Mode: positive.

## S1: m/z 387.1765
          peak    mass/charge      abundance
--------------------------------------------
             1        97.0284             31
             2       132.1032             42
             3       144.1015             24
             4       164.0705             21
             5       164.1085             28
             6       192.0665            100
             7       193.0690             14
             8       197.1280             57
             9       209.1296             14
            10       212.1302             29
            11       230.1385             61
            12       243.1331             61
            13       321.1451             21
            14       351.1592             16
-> Low-mass fragments fit 164.1085 C10H14NO+, 132.1032 C6H14NO2+. No confident formula. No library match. tR 1.8 min.

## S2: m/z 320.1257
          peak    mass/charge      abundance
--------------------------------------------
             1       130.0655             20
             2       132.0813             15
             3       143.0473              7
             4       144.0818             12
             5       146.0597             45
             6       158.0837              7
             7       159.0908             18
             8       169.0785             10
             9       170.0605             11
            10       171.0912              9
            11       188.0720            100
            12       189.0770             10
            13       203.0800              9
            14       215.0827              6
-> [M+H]+ of C15H17N3O5; a weak lead is aspartyltryptophan, NC(CC(=O)O)C(=O)NC(Cc1c[nH]c2ccccc12)C(=O)O or something close to it. tR 1.6 min.
Chance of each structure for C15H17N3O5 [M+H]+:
aspartyltryptophan, NC(CC(=O)O)C(=O)NC(Cc1c[nH]c2ccccc12)C(=O)O 0.60
NC(CC(=O)NC(Cc1c[nH]c2ccccc12)C(=O)O)C(=O)O 0.04
other 0.36
Peak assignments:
130.0655 C9H8N+
132.0813 C9H10N+
144.0818 C10H10N+
170.0605 C11H8NO+
188.0720 C11H10NO2+
215.0827 C12H11N2O2+

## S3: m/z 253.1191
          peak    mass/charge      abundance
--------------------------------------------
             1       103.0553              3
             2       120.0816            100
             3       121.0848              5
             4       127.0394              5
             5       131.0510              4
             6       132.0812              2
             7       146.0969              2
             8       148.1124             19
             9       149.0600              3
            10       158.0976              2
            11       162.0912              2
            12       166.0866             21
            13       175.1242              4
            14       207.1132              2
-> [M+H]+ of C12H16N2O4; a weak lead is Ser-phe, NC(CO)C(=O)NC(Cc1ccccc1)C(=O)O or something close to it. tR 0.8 min.
Chance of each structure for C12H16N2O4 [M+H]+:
Ser-phe, NC(CO)C(=O)NC(Cc1ccccc1)C(=O)O 0.39
H-Phe-Ser-OH, NC(Cc1ccccc1)C(=O)NC(CO)C(=O)O 0.03
other 0.58
Peak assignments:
120.0816 C8H10N+
127.0394 C6H7O3+
148.1124 C10H14N+
166.0866 C9H12NO2+ (loss of C3H5NO2)

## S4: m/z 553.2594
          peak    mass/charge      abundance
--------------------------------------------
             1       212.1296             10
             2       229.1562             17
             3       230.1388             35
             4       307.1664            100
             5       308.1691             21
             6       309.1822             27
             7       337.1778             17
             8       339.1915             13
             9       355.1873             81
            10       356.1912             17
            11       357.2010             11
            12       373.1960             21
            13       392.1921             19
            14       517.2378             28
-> Neutral losses: 2 H2O to 517.2378, C6H12O6 to 373.1960. Ranked ion formulas (unconfirmed): C27H41N2O8S+ (94% of fragment height). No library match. tR 1.1 min.

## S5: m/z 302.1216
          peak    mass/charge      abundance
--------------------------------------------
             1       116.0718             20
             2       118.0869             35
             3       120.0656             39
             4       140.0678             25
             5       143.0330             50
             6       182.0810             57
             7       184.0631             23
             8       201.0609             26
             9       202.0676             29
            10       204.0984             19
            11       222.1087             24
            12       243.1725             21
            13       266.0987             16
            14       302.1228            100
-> Ion C11H21NNaO7+, likely [M+Na]+ of C11H21NO7; structure open. This scan alone may not settle the call. tR 0.3 min.
Chance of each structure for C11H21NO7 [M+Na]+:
CC(C)C(NC(C=O)C(O)C(O)C(O)CO)C(=O)O 0.15
other 0.85
Peak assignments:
116.0718 C5H10NO2+
118.0869 C5H12NO2+
120.0656 C4H10NO3+
143.0330 C4H8NaO4+
182.0810 C9H12NO3+
302.1228 precursor

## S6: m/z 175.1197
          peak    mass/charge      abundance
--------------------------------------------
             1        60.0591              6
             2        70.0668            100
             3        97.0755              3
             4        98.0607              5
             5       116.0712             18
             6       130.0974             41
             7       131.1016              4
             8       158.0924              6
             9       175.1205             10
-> Likely Arginine, NC(N)=NCCCC(N)C(=O)O (C6H14N4O2, [M+H]+). Much of the strong signal is not assigned to this ion. tR 0.2 min.

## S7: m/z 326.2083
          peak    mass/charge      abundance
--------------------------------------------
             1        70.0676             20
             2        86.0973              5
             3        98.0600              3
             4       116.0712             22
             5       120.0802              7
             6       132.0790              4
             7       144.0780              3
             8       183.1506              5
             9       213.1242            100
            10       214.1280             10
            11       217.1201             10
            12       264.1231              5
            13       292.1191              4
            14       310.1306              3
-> [M+H]+ of C16H27N3O4; a weak lead is Ile-Pro-Pro, CCC(C)C(N)C(=O)N1CCCC1C(=O)N1CCCC1C(=O)O or something close to it. tR 0.9 min.
Chance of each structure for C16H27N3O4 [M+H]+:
Ile-Pro-Pro, CCC(C)C(N)C(=O)N1CCCC1C(=O)N1CCCC1C(=O)O 0.34
Leu-Pro-Pro, CC(C)CC(N)C(=O)N1CCCC1C(=O)N1CCCC1C(=O)O 0.30
other 0.36
Peak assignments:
86.0973 C5H12N+
116.0712 C5H10NO2+
183.1506 C10H19N2O+
213.1242 C10H17N2O3+
217.1201 C9H17N2O4+

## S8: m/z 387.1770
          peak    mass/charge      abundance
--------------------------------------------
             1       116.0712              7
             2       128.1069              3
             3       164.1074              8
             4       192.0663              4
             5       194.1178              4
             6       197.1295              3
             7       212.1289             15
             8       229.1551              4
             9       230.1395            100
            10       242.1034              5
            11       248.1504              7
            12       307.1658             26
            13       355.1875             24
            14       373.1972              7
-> Low-mass fragments fit 116.0712 C5H10NO2+. Ranked ion formulas (unconfirmed): C17H27N2O8+ (95% of fragment height). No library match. tR 1.1 min.

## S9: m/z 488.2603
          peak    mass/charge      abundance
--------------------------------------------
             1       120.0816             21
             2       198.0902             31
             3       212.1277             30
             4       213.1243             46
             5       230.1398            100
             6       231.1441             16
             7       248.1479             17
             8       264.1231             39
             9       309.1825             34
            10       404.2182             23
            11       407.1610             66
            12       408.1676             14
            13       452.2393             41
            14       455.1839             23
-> Ion C22H38N3O9+, likely [M+H]+ of C22H37N3O9; structure open. This scan alone may not settle the call. tR 2.0 min.
Peak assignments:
120.0816 C8H10N+
198.0902 C10H14O4+•
213.1243 C10H17N2O3+
230.1398 C11H20NO4+
264.1231 C14H18NO4+
309.1825 C16H25N2O4+
404.2182 C21H30N3O5+ (loss of CH8O4)
452.2393 C22H34N3O7+ (loss of 2 H2O)

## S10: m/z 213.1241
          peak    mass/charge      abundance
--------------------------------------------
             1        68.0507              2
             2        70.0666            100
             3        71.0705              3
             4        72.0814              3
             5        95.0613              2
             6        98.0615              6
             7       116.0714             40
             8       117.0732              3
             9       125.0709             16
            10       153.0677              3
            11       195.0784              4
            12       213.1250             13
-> The ion is C10H17N2O3+. This scan alone may not settle the call. tR 0.4 min.

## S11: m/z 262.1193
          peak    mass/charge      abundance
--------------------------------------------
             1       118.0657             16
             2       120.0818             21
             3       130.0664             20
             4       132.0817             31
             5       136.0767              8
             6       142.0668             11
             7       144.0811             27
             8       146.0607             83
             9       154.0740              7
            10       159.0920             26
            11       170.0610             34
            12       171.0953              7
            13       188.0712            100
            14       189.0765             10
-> [M+H]+ of C13H15N3O3; probably Glycyl-tryptophan, NCC(=O)NC(Cc1c[nH]c2ccccc12)C(=O)O or a near isomer. tR 1.6 min.
Chance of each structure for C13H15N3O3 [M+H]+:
Glycyl-tryptophan, NCC(=O)NC(Cc1c[nH]c2ccccc12)C(=O)O 0.71
other 0.29
Peak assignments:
118.0657 C8H8N+
120.0818 C8H10N+
130.0664 C9H8N+
132.0817 C9H10N+
136.0767 C8H10NO+
142.0668 C10H8N+
144.0811 C10H10N+
146.0607 C9H8NO+
159.0920 C10H11N2+
170.0610 C11H8NO+ (loss of C2H8N2O2)
188.0712 C11H10NO2+ (loss of C2H6N2O)

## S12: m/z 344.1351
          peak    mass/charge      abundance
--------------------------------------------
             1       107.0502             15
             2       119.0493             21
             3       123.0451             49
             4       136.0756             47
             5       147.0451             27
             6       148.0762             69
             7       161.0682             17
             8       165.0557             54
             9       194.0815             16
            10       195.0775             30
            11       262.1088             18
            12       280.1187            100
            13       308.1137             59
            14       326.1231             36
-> [M+H]+ of C15H21NO8; probably N-Fructosyl tyrosine, O=C(O)C(Cc1ccc(O)cc1)NCC1(O)OC(CO)C(O)C1O or a near isomer. tR 0.4 min.
Chance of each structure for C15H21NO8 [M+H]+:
N-(1-deoxy-fructopyranos-1-yl)-tyrosine betaine, O=C(O)C(Cc1ccc(O)cc1)NCC1(O)OCC(O)C(O)C1O 0.16
N-Fructosyl tyrosine, O=C(O)C(Cc1ccc(O)cc1)NCC1(O)OC(CO)C(O)C1O 0.16
O=C(O)C(Cc1ccc(O)cc1)NCC(=O)C(O)C(O)C(O)CO 0.04
other 0.64
Peak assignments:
107.0502 C7H7O+
119.0493 C8H7O+
123.0451 C7H7O2+
136.0756 C8H10NO+
147.0451 C9H7O2+
148.0762 C9H10NO+
165.0557 C9H9O3+
194.0815 C10H12NO3+
262.1088 C14H16NO4+ (loss of CH6O4)
280.1187 C14H18NO5+ (loss of CH2O2 + H2O)
308.1137 C15H18NO6+ (loss of 2 H2O)
326.1231 C15H20NO7+ (loss of H2O)

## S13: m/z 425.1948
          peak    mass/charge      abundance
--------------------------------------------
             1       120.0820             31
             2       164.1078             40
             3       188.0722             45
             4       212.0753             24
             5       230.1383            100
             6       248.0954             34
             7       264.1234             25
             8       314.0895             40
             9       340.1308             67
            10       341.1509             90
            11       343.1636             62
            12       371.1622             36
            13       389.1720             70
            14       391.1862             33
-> Low-mass fragments fit 120.0820 C8H10N+. Possible markers: 120.0820 (phenylalanine immonium). No confident formula. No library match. tR 1.4 min.

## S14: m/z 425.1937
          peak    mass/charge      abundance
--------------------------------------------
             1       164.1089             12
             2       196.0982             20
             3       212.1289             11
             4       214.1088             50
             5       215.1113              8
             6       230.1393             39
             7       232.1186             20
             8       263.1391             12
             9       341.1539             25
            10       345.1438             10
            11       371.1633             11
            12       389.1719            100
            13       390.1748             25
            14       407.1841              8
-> Tentative composition C20H29N2O8+. tR 1.0 min.
Chance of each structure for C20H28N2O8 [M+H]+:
O=C(O)C(Cc1ccccc1)NC(=O)C1CCCN1CC1(O)OC(CO)C(O)C1O (in silico) 0.09
O=C(O)C(Cc1ccccc1)NC(=O)C1CCCN1CC(=O)C(O)C(O)C(O)CO (in silico) 0.04
other 0.87
Peak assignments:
196.0982 C10H14NO3+
212.1289 C11H18NO3+
214.1088 C10H16NO4+
230.1393 C11H20NO4+
232.1186 C10H18NO5+
263.1391 C14H19N2O3+
345.1438 C15H23NO8+•
371.1633 C20H23N2O5+ (loss of 3 H2O)
389.1719 C20H25N2O6+ (loss of 2 H2O)
407.1841 C20H27N2O7+ (loss of H2O)

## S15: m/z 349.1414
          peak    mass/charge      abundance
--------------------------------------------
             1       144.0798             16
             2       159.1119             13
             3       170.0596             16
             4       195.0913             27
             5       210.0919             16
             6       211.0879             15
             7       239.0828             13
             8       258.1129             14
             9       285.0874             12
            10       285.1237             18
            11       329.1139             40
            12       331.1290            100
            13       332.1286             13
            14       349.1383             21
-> Ranked ion formulas (unconfirmed): C17H21N2O6+ (64% of fragment height). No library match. tR 1.4 min.

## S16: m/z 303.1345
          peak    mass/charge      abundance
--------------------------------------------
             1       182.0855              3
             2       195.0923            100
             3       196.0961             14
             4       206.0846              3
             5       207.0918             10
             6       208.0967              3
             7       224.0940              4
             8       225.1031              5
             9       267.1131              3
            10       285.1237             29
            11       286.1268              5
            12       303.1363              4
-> Tentatively Aspergillspin B, OCC(O)C(O)CC(O)c1nccc2c1[nH]c1ccccc12 (C16H18N2O4, [M+H]+). tR 2.0 min.
Chance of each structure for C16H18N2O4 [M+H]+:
Aspergillspin B, OCC(O)C(O)CC(O)c1nccc2c1[nH]c1ccccc12 0.63
other 0.37
Peak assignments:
195.0923 C13H11N2+
207.0918 C14H11N2+ (loss of C2H8O4)
224.0940 C11H14NO4+ (loss of C5H5N)
225.1031 C14H13N2O+ (loss of C2H6O3)
285.1237 C16H17N2O3+ (loss of H2O)
303.1363 precursor

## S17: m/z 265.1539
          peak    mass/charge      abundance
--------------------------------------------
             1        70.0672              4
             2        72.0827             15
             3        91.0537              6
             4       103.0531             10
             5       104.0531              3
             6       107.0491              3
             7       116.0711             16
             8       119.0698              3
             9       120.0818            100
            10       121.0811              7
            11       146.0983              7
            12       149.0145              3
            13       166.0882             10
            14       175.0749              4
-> Ion C14H21N2O3+, likely [M+H]+ of C14H20N2O3; structure open. Likely class: Carboxylic acids and derivatives. This scan alone may not settle the call. tR 1.9 min.
Peak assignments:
116.0711 C5H10NO2+
120.0818 C8H10N+

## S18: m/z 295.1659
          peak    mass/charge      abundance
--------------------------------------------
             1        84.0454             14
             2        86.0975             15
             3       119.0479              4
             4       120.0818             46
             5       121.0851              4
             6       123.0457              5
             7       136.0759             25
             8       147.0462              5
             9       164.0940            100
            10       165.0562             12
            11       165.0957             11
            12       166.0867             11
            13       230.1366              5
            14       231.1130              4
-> The ion is C15H23N2O4+. tR 1.0 min.
Peak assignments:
84.0454 C4H6NO+
86.0975 C5H12N+
120.0818 C8H10N+
136.0759 C8H10NO+
165.0562 C9H9O3+
166.0867 C9H12NO2+

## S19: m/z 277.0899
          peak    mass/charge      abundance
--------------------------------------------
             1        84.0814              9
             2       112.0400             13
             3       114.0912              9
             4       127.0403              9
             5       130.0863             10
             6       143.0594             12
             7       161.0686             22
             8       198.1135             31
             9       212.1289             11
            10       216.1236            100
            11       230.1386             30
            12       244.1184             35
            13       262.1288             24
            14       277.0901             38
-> The ion is C9H18NaO8+. This scan alone may not settle the call. Much of the strong signal is not assigned to this ion. tR 0.3 min.

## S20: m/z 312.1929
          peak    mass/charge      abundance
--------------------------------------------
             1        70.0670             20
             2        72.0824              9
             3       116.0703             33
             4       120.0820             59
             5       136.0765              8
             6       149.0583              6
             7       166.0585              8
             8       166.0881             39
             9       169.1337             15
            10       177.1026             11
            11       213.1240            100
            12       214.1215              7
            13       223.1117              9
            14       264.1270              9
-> [M+H]+ of C15H25N3O4; probably Val-pro-pro, CC(C)C(N)C(=O)N1CCCC1C(=O)N1CCCC1C(=O)O or a near isomer. tR 1.0 min.
Chance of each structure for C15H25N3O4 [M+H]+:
Val-pro-pro, CC(C)C(N)C(=O)N1CCCC1C(=O)N1CCCC1C(=O)O 0.71
other 0.29
Peak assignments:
116.0703 C5H10NO2+
120.0820 C8H10N+
136.0765 C8H10NO+
169.1337 C9H17N2O+
177.1026 C10H13N2O+
213.1240 C10H17N2O3+ (loss of C5H9NO)

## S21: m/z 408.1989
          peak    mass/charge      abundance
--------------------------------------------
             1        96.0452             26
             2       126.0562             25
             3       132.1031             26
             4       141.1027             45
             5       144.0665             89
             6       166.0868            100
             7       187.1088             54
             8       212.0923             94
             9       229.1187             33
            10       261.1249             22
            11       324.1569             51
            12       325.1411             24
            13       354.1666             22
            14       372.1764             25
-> Ion C16H30N3O9+, likely [M+H]+ of C16H29N3O9; structure open. tR 0.5 min.
Peak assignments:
96.0452 C5H6NO+
126.0562 C6H8NO2+
132.1031 C6H14NO2+
141.1027 C7H13N2O+
144.0665 C6H10NO3+
166.0868 C9H12NO2+
187.1088 C8H15N2O3+
212.0923 C10H14NO4+
229.1187 C10H17N2O4+
261.1249 C14H17N2O3+
324.1569 C15H22N3O5+ (loss of CH8O4)
325.1411 C15H21N2O6+ (loss of CH9NO3)
354.1666 C16H24N3O6+ (loss of 3 H2O)
372.1764 C16H26N3O7+ (loss of 2 H2O)

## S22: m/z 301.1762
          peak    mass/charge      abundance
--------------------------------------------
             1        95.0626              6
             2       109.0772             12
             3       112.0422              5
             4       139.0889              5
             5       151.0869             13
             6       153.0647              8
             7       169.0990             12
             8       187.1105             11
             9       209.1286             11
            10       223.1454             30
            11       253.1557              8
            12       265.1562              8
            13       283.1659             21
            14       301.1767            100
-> Neutral losses: H2O to 283.1659, 2 H2O to 265.1562. Ranked ion formulas (unconfirmed): C14H25N2O5+ (64% of fragment height). The first would be C14H24N2O5 as [M+H]+. If C14H25N2O5+: fragments: 283.1659 C14H23N2O4+, 265.1562 C14H21N2O3+, 253.1557 C13H21N2O3+, 223.1454 C12H19N2O2+, 209.1286 C11H17N2O2+, 169.0990 C8H13N2O2+, 151.0869 C8H11N2O+, 109.0772 C6H9N2+. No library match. tR 1.1 min.

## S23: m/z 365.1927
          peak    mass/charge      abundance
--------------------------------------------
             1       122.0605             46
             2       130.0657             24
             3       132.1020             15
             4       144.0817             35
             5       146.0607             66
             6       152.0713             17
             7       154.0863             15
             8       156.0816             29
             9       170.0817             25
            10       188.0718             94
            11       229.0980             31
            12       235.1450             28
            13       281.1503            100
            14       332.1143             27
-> Ion C15H29N2O8+, likely [M+H]+ of C15H28N2O8; structure open. This scan alone may not settle the call. tR 0.7 min.
Chance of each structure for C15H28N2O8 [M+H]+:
CC(C)CC(NC(=O)C(C)NCC(=O)C(O)C(O)C(O)CO)C(=O)O (in silico) 0.07
CC(C)CC(NC(=O)C(C)NC(C=O)C(O)C(O)C(O)CO)C(=O)O (in silico) 0.03
other 0.90
Peak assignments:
122.0605 C7H8NO+
130.0657 C9H8N+
132.1020 C6H14NO2+
144.0817 C10H10N+
146.0607 C9H8NO+
152.0713 C8H10NO2+
154.0863 C8H12NO2+
156.0816 C11H10N+
170.0817 C8H12NO3+
188.0718 C11H10NO2+
235.1450 C13H19N2O2+
281.1503 C14H21N2O4+ (loss of CH8O4)

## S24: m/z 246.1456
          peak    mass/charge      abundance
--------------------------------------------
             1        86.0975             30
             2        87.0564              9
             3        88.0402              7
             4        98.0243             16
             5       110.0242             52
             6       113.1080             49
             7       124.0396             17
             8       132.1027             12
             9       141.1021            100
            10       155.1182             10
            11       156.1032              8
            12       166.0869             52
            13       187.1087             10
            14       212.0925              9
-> [M+H]+ of C10H19N3O4; a weak lead is Asn-Leu, CC(C)CC(NC(=O)C(N)CC(N)=O)C(=O)O or something close to it. Likely class: Carboxylic acids and derivatives. tR 0.5 min.
Chance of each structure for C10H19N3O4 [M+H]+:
Asn-Leu, CC(C)CC(NC(=O)C(N)CC(N)=O)C(=O)O 0.64
Asparaginyl-Isoleucine, CCC(C)C(NC(=O)C(N)CC(N)=O)C(=O)O 0.04
other 0.32
Peak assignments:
86.0975 C5H12N+
87.0564 C3H7N2O+
88.0402 C3H6NO2+
98.0243 C4H4NO2+
110.0242 C5H4NO2+
113.1080 C6H13N2+
124.0396 C6H6NO2+
132.1027 C6H14NO2+
141.1021 C7H13N2O+
155.1182 C8H15N2O+ (loss of C2H5NO3)
156.1032 C8H14NO2+ (loss of C2H6N2O2)
166.0869 C9H12NO2+ (loss of CH8N2O2)
187.1087 C8H15N2O3+ (loss of C2H5NO)

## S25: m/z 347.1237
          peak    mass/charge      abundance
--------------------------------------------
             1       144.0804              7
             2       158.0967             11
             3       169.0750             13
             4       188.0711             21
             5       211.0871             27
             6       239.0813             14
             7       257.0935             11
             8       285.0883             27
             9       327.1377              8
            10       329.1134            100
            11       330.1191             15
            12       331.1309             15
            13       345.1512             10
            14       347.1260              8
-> Tentative composition C17H19N2O6+. tR 1.7 min.
Peak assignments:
158.0967 C11H12N+
169.0750 C8H11NO3+•
188.0711 C11H10NO2+
211.0871 C13H11N2O+
239.0813 C14H11N2O2+
257.0935 C14H13N2O3+ (loss of C3H6O3)
285.0883 C15H13N2O4+ (loss of C2H6O2)
329.1134 C17H17N2O5+ (loss of H2O)
347.1260 precursor

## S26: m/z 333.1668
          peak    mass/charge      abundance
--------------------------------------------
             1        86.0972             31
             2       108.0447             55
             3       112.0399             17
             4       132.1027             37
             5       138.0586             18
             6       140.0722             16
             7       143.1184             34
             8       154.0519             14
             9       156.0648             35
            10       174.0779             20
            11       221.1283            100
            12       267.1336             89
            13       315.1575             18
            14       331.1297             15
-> Tentative composition C14H25N2O7+. tR 0.7 min.
Chance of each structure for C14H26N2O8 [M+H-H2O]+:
CC(C)CC(NC(=O)CNCC(=O)C(O)C(O)C(O)CO)C(=O)O (in silico) 0.09
CCC(C)C(NC(=O)CNCC(=O)C(O)C(O)C(O)CO)C(=O)O (in silico) 0.03
other 0.88
Peak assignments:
86.0972 C5H12N+
108.0447 C6H6NO+
112.0399 C5H6NO2+
132.1027 C6H14NO2+
140.0722 C7H10NO2+
143.1184 C7H15N2O+
174.0779 C7H12NO4+
221.1283 C12H17N2O2+
267.1336 C13H19N2O4+ (loss of CH6O3)
315.1575 C14H23N2O6+ (loss of H2O)

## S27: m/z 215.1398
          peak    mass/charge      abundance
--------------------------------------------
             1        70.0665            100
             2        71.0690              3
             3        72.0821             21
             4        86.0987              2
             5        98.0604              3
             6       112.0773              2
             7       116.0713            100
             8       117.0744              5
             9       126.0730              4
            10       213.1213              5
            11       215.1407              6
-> Ion C10H19N2O3+, likely [M+H]+ of C10H18N2O3; structure open. This scan alone may not settle the call. tR 0.4 min.
Peak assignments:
72.0821 C4H10N+
116.0713 C5H10NO2+ (loss of C5H9NO)
215.1407 precursor

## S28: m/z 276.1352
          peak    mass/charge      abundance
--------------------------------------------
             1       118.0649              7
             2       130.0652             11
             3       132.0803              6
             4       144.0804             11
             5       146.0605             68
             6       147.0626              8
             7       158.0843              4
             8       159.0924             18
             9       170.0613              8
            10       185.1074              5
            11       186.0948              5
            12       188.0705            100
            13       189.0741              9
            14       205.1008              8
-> [M+H]+ of C14H17N3O3; probably Alanyl-tryptophan, CC(N)C(=O)NC(Cc1c[nH]c2ccccc12)C(=O)O or a near isomer. tR 1.5 min.
Chance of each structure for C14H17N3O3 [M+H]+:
Alanyl-tryptophan, CC(N)C(=O)NC(Cc1c[nH]c2ccccc12)C(=O)O 0.71
other 0.29
Peak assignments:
118.0649 C8H8N+
130.0652 C9H8N+
146.0605 C9H8NO+
159.0924 C10H11N2+
170.0613 C11H8NO+
185.1074 C12H13N2+ (loss of C2H5NO3)
188.0705 C11H10NO2+ (loss of C3H8N2O)

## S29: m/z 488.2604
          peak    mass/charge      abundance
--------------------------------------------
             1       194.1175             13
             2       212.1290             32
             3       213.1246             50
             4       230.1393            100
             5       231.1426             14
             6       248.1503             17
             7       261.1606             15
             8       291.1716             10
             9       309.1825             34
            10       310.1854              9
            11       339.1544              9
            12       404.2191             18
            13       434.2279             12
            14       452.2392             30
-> Ion C22H38N3O9+, likely [M+H]+ of C22H37N3O9; structure open. tR 0.9 min.
Chance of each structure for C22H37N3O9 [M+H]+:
CC(C)CC(NCC(=O)C(O)C(O)C(O)CO)C(=O)N1CCCC1C(=O)N1CCCC1C(=O)O (in silico) 0.09
CCC(C)C(NCC(=O)C(O)C(O)C(O)CO)C(=O)N1CCCC1C(=O)N1CCCC1C(=O)O (in silico) 0.05
other 0.86
Peak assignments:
194.1175 C11H16NO2+
212.1290 C11H18NO3+
213.1246 C10H17N2O3+
230.1393 C11H20NO4+
248.1503 C11H22NO5+
261.1606 C15H21N2O2+
291.1716 C16H23N2O3+
309.1825 C16H25N2O4+
404.2191 C21H30N3O5+ (loss of CH8O4)
434.2279 C19H34N2O9+•
452.2392 C22H34N3O7+ (loss of 2 H2O)

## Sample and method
Source given for the study: food metagenome
Acquired on: maXis
Material: food and beverage
Method: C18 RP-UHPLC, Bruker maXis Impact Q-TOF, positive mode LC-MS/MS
Extract: ethanol
Data set: Global Foodomics dataset 3500
